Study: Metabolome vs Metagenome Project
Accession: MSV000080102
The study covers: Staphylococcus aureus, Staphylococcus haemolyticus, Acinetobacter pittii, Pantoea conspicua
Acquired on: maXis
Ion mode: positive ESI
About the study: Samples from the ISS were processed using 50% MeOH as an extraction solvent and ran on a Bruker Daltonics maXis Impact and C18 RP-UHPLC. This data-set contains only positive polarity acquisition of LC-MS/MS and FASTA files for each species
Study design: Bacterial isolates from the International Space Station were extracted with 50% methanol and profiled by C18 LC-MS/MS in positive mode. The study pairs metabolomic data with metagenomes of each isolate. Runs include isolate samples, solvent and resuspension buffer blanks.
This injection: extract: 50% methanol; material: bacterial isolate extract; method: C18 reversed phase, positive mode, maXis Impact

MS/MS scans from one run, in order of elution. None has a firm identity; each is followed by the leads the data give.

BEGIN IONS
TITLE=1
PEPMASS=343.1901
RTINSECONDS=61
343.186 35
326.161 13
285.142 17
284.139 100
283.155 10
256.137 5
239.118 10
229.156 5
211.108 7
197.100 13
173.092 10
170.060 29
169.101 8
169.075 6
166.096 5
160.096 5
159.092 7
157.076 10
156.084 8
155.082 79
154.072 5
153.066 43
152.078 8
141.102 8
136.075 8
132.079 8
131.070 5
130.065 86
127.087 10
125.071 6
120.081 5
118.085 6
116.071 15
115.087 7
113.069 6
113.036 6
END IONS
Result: [M+H]+ of C17H22N6O2; a weak lead is NC(N)=NCCCC1NC(=O)C(Cc2c[nH]c3ccccc23)NC1=O or something close to it.
Candidates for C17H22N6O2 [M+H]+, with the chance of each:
NC(N)=NCCCC1NC(=O)C(Cc2c[nH]c3ccccc23)NC1=O, p=0.52
other, p=0.48
Peaks:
343.186 C17H23N6O2+ precursor
326.161 C17H20N5O2+ (loss of NH3)
284.139 C16H18N3O2+ (loss of CH5N3)
283.155 C16H19N4O+ (loss of CH4N2O)
239.118 C15H15N2O+
170.060 C11H8NO+
169.101 C13H13+
169.075 C11H9N2+
166.096 C8H12N3O+
159.092 C10H11N2+
157.076 C10H9N2+
155.082 C7H11N2O2+
153.066 C7H9N2O2+
141.102 C7H13N2O+
136.075 C8H10NO+
130.065 C9H8N+
127.087 C6H11N2O+
125.071 C6H9N2O+
120.081 C8H10N+
118.085 C5H12NO2+
115.087 C5H11N2O+

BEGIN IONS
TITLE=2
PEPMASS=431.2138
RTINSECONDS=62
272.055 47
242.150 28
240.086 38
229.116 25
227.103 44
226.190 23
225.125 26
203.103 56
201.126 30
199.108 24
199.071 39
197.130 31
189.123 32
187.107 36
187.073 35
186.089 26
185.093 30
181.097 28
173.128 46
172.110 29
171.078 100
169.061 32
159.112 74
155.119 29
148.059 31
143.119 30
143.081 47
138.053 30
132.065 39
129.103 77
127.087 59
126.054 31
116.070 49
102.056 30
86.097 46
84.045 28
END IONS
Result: Ion formula probably C18H31N4O8+. This spectrum alone may not be enough to confirm it.
Peaks:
242.150 C11H20N3O3+
240.086 C11H14NO5+
227.103 C10H15N2O4+
226.190 C12H24N3O+
225.125 C14H15N3+•
199.108 C9H15N2O3+
199.071 C8H11N2O4+
189.123 C8H17N2O3+
187.107 C8H15N2O3+
187.073 C10H9N3O+•
186.089 C10H10N4+•
185.093 C11H11N3+•
181.097 C9H13N2O2+
173.128 C8H17N2O2+
171.078 C10H9N3+•
169.061 C7H9N2O3+
159.112 C7H15N2O2+
143.081 C6H11N2O2+
138.053 C5H6N4O+•
132.065 C5H10NO3+
127.087 C6H11N2O+
116.070 C5H10NO2+
86.097 C5H12N+
84.045 C4H6NO+

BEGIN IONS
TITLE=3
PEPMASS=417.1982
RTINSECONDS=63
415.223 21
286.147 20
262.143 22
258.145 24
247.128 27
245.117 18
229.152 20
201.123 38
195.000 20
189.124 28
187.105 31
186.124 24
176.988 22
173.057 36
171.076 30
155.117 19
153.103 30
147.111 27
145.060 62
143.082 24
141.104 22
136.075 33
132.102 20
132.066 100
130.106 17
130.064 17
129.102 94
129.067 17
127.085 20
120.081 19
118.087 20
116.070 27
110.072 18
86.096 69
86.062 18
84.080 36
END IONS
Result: Ion formula probably C17H29N4O8+.
Candidates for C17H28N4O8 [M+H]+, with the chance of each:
CCC(C)C(NC(=O)C(CC(=O)O)NC(=O)CN)C(=O)N1CC(O)CC1C(=O)O (in silico), p=0.13
other, p=0.87
Peaks:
262.143 C15H20NO3+
258.145 C11H20N3O4+
247.128 C10H19N2O5+
245.117 C15H17O3+
201.123 C9H17N2O3+
189.124 C8H17N2O3+
171.076 C7H11N2O3+
155.117 C8H15N2O+
145.060 C5H9N2O3+
143.082 C6H11N2O2+
136.075 C8H10NO+
132.102 C6H14NO2+
132.066 C5H10NO3+
129.102 C6H13N2O+
127.085 C6H11N2O+
120.081 C8H10N+
116.070 C5H10NO2+
86.096 C5H12N+
84.080 C5H10N+

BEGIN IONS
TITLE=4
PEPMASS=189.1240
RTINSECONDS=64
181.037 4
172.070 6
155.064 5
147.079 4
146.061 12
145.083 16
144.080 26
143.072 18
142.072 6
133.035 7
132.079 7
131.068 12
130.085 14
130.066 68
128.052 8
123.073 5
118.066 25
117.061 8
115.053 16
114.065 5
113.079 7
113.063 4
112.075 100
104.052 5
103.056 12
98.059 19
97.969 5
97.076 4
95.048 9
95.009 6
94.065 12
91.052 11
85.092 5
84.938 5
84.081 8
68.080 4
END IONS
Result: Ion formula probably C8H17N2O3+. Much of the strong signal is not assigned to this ion.

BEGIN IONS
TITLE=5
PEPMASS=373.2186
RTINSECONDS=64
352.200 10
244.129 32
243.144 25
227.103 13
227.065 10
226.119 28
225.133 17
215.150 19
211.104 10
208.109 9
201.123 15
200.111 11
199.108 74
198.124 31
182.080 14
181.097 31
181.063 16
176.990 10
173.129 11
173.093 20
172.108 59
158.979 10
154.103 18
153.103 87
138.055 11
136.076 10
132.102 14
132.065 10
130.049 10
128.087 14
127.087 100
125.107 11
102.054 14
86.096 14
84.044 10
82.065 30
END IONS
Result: Small ions: 153.103 C8H13N2O+, 138.055 C7H8NO2+, 136.076 C8H10NO+, 132.102 C6H14NO2+, 132.065 C5H10NO3+, 130.049 C5H8NO3+, 127.087 C6H11N2O+, 125.107 C7H13N2+, 102.054 C4H8NO2+, 86.096 C5H12N+, 84.044 C4H6NO+, 82.065 C5H8N+.

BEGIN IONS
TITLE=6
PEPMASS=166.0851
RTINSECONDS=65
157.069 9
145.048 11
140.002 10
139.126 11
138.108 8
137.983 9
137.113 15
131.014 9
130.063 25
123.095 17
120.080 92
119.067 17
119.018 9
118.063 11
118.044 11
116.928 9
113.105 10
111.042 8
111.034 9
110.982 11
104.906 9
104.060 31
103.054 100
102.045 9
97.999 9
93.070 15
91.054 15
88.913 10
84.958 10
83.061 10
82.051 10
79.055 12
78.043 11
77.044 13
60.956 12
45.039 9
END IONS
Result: Ion formula probably C9H12NO2+. A better scan would help confirm this.

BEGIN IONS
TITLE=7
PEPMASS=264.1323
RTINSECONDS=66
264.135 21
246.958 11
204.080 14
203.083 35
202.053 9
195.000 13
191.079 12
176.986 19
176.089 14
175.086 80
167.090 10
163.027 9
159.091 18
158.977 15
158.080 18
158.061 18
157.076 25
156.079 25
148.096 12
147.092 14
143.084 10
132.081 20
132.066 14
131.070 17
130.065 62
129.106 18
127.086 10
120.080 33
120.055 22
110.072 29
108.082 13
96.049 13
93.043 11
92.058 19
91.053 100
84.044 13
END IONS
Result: Small ions: 159.091 C10H11N2+, 148.096 C6H14NO3+, 127.086 C6H11N2O+, 120.080 C8H10N+, 120.055 C6H6N3+, 91.053 C7H7+, 84.044 C4H6NO+. Possible markers: 159.091 (tryptophan immonium), 120.080 (phenylalanine immonium), 91.053 (benzyl or tropylium).

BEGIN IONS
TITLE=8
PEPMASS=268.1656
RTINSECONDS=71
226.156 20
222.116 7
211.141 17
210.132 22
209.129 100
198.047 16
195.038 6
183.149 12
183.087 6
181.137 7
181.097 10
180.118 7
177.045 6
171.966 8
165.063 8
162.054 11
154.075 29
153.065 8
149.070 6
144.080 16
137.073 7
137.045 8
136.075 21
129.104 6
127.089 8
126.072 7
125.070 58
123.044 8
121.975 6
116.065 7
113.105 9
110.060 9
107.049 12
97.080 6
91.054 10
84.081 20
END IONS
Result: Ion formula probably C13H22N3O3+.

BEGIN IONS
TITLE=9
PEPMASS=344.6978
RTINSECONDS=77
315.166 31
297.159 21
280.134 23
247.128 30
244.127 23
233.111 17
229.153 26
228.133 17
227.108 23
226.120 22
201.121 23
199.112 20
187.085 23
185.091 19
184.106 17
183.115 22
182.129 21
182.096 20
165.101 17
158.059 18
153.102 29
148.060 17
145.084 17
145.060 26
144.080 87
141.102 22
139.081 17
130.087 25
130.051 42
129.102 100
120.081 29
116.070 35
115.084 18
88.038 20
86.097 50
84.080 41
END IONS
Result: Small ions: 144.080 C10H10N+, 141.102 C7H13N2O+, 129.102 C6H13N2O+, 120.081 C8H10N+, 116.070 C5H10NO2+, 88.038 C3H6NO2+, 86.097 C5H12N+, 84.080 C5H10N+. Possible markers: 120.081 (phenylalanine immonium), 86.097 (leucine or isoleucine immonium), 84.080 (lysine or pipecolate immonium).

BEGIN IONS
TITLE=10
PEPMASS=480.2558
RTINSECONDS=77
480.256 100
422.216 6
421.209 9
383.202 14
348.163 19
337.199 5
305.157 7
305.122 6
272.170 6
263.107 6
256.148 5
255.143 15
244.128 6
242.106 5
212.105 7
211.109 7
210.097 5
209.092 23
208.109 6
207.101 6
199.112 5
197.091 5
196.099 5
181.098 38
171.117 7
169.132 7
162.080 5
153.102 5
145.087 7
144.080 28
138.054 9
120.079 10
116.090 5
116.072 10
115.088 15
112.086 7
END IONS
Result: Small ions: 171.117 C13H15+, 144.080 C10H10N+.

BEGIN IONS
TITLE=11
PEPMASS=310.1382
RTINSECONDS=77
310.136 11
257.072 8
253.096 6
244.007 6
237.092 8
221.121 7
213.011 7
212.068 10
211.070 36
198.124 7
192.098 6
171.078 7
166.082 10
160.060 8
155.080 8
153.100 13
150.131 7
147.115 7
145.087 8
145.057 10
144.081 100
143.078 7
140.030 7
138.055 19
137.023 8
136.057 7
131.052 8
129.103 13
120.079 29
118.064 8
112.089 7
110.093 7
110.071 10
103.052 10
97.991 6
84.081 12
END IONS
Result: Ranked ion formulas (unconfirmed): C14H20N3O5+ (56% of fragment height). Small ions: 144.081 C10H10N+, 118.064 C8H8N+, 110.071 C5H8N3+, 84.081 C5H10N+.

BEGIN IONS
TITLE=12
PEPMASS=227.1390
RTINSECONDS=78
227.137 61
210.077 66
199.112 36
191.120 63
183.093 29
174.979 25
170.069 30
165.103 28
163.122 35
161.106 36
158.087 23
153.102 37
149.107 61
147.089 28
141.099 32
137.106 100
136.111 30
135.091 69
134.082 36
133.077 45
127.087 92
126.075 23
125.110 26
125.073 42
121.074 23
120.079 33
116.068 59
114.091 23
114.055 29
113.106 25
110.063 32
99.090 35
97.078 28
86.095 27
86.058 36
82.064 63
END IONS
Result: Likely formula C11H18N2O3 ([M+H]+, ion C11H19N2O3+).

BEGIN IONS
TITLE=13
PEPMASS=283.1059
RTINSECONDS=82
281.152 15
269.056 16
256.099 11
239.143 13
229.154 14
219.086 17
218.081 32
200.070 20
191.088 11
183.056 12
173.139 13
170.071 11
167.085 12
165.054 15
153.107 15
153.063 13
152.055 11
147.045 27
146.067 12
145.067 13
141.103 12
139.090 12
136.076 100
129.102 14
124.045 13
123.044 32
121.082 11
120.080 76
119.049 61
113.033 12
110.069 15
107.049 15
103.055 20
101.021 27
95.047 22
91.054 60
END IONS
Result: [M+Na]+ of C14H16N2O3; probably cyclo(tyrosyl-prolyl), O=C1NC(Cc2ccc(O)cc2)C(=O)N2CCCC12 or a near isomer. This ion alone may not settle the call.
Peaks:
219.086 C10H14NNaO3+•
218.081 C12H12NO3+ (loss of C2H4NNa)
200.070 C12H10NO2+ (loss of C2H6NNaO)
167.085 C13H11+
165.054 C9H9O3+
153.063 C5H10N2NaO2+
141.103 C7H13N2O+
136.076 C8H10NO+
129.102 C6H13N2O+
123.044 C7H7O2+
120.080 C8H10N+
119.049 C8H7O+
113.033 C4H5N2O2+
107.049 C7H7O+
103.055 C8H7+
101.021 C2H6NaO3+
95.047 C4H8NaO+
91.054 C7H7+

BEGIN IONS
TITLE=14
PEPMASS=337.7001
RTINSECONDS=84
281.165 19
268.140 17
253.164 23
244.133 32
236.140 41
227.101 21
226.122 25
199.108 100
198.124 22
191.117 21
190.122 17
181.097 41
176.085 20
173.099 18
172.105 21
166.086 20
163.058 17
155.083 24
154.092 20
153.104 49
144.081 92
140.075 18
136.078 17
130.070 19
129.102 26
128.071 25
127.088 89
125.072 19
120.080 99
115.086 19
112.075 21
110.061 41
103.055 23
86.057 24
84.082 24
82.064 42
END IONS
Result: Small ions: 128.071 C6H10NO2+, 120.080 C8H10N+, 115.086 C5H11N2O+, 110.061 C6H8NO+. Possible markers: 120.080 (phenylalanine immonium).

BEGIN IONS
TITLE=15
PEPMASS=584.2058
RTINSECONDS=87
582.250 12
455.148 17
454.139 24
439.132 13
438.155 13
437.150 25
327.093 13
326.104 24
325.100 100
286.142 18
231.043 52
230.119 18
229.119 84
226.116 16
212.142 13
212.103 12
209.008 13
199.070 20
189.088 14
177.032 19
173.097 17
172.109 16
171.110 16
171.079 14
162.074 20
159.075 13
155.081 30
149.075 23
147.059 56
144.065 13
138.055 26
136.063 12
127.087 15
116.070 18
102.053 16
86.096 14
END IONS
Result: Small ions: 144.065 C6H10NO3+, 127.087 C6H11N2O+, 116.070 C5H10NO2+, 86.096 C5H12N+.

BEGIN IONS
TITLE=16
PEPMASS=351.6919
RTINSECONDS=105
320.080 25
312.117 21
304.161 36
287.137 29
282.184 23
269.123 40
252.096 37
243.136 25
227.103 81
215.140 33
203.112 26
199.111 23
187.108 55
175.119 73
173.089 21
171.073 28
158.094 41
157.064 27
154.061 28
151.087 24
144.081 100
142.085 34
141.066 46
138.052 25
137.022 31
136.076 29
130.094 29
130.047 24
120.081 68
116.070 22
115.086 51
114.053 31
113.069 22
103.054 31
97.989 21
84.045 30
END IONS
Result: Small ions: 144.081 C10H10N+, 136.076 C8H10NO+, 120.081 C8H10N+, 116.070 C5H10NO2+, 115.086 C5H11N2O+, 103.054 C8H7+, 84.045 C4H6NO+. Possible markers: 136.076 (tyrosine immonium), 120.081 (phenylalanine immonium), 84.045 (glutamate or glutamine fragment).
